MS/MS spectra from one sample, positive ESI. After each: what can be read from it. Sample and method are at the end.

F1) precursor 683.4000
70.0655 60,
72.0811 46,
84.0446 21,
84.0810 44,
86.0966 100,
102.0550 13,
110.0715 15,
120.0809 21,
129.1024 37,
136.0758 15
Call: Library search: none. Formula: undetermined. Fragments with one fitting formula: 136.0758 C8H10NO+, 120.0809 C8H10N+, 110.0715 C5H8N3+, 102.0550 C4H8NO2+, 86.0966 C5H12N+, 84.0810 C5H10N+, 84.0446 C4H6NO+, 72.0811 C4H10N+, 70.0655 C4H8N+. Often a marker: 136.0758 (tyrosine immonium), 120.0809 (phenylalanine immonium), 110.0715 (histidine immonium); isomers are possible. tR 256 s.

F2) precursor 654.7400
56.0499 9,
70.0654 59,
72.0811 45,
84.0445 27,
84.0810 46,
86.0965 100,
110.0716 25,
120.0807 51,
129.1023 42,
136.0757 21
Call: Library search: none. Formula: undetermined. Fragments with one fitting formula: 136.0757 C8H10NO+, 120.0807 C8H10N+, 110.0716 C5H8N3+, 86.0965 C5H12N+, 84.0810 C5H10N+, 84.0445 C4H6NO+, 72.0811 C4H10N+, 70.0654 C4H8N+, 56.0499 C3H6N+. Often a marker: 136.0757 (tyrosine immonium), 120.0807 (phenylalanine immonium), 110.0716 (histidine immonium); isomers are possible. tR 247 s.

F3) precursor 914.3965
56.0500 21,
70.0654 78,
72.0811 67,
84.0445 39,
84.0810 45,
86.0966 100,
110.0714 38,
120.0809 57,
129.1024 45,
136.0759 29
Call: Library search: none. Formula: undetermined. Fragments with one fitting formula: 136.0759 C8H10NO+, 120.0809 C8H10N+, 110.0714 C5H8N3+, 86.0966 C5H12N+, 84.0810 C5H10N+, 84.0445 C4H6NO+, 72.0811 C4H10N+, 70.0654 C4H8N+, 56.0500 C3H6N+. Often a marker: 136.0759 (tyrosine immonium), 120.0809 (phenylalanine immonium), 110.0714 (histidine immonium); isomers are possible. tR 254 s.

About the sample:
Organism or sample type: Mus musculus
MS platform: Q Exactive
Sample: extract: methanol-water (1:1); material: caecum; method: reverse phase C18, positive ESI, Q Exactive
Data set: ABX 3D Mouse Plates 1-16
